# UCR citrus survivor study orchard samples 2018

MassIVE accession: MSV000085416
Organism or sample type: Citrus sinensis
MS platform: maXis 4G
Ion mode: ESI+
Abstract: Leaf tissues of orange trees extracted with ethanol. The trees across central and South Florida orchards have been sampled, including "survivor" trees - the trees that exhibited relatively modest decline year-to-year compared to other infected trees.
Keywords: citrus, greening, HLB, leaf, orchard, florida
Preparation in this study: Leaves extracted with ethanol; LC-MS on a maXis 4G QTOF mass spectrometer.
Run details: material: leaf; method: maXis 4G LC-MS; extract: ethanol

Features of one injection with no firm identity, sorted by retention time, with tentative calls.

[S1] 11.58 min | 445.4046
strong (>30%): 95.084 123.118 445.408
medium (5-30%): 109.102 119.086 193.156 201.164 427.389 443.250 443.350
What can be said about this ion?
Low-mass fragments fit 123.118 C9H15+, 119.086 C9H11+, 109.102 C8H13+. No confident formula. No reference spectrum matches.

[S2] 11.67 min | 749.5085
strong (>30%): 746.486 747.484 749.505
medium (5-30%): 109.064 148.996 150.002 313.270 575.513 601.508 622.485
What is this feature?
Best ion formula, uncertain: C41H75NaO8P+. Another ion of the same compound would help confirm this.

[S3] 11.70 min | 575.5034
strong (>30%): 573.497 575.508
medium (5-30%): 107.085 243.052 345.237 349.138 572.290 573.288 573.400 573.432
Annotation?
No confident formula. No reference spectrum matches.

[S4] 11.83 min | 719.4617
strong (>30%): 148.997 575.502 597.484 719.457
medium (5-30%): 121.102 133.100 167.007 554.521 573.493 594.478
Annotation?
Low-mass fragments fit 121.102 C9H13+. No confident formula. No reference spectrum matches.

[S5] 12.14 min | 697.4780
strong (>30%): 571.474 [C37H63O4+ (loss of C2H7O4P)] 572.477 575.504 [C37H67O4+ (loss of C2H3O4P)]
medium (5-30%): 83.085 [C6H11+] 85.100 [C6H13+] 95.085 [C7H11+] 121.100 243.211 [C18H27+] 573.485 [C37H65O4+ (loss of C2H5O4P)] 576.505
Annotation?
Best ion formula, uncertain: C39H70O8P+. Confidence 0.58.

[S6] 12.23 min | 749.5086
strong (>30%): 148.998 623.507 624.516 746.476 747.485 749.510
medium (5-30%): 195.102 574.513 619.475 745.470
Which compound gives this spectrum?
No confident formula. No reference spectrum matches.

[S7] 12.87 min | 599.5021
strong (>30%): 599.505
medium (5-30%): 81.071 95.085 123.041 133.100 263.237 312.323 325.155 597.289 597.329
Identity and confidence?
Best ion formula, uncertain: C39H67O4+.

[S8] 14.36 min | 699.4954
strong (>30%): 573.486 [C37H65O4+ (loss of C2H7O4P)] 574.492 575.501 [C37H67O4+ (loss of C2H5O4P)]
medium (5-30%): 81.069 [C6H9+] 95.085 [C7H11+] 119.087 183.043 [C12H7O2+] 335.256 576.505 697.471
Annotation?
Likely formula C39H71O8P ([M+H]+, ion C39H72O8P+). Likely class: Glycerophospholipids. Confidence 0.75.
Structure candidates for C39H71O8P [M+H]+, most likely first: CCCC=CCC=CCCCCCCCC(=O)OC(COC(=O)CCCCCCCC=CCCCCCCCC)COP(=O)(O)OCC, p=0.09; CCC=CCC=CCC=CCCCCCCCCCC(=O)OC(COC(=O)CCCCCCCCCCCCC)COP(=O)(O)OCC, p=0.09; CCC=CCC=CCC=CCCCCCCCC(=O)OC(COC(=O)CCCCCCCCCCCCCCC)COP(=O)(O)OCC, p=0.08; CCCCC=CCC=CCCCCCCCC(=O)OC(COC(=O)CCCCCCCC=CCCCCCCC)COP(=O)(O)OCC, p=0.08; CCCC=CCCCCCCCC(=O)OCC(COP(=O)(O)OCC)OC(=O)CCCCCCCCCC=CCC=CCCCCCC, p=0.05; not listed, p=0.61

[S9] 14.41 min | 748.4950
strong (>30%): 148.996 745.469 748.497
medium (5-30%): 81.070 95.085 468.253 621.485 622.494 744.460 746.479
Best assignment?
Best ion formula, uncertain: C41H73NaO8P+. What was isolated is the M+1 isotope of that ion.

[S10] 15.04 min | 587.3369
strong (>30%): 243.173 [C15H24NaO+] 265.086 [C17H13O3+] 345.241 349.144 [C22H21O4+]
medium (5-30%): 81.031 [C3H6NaO+] 234.969 243.060 327.156 [C18H24NaO4+] 346.242 361.218
Best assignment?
Likely formula C35H48O6 ([M+Na]+, ion C35H48NaO6+). This scan alone may not settle the call. Confidence 0.71.
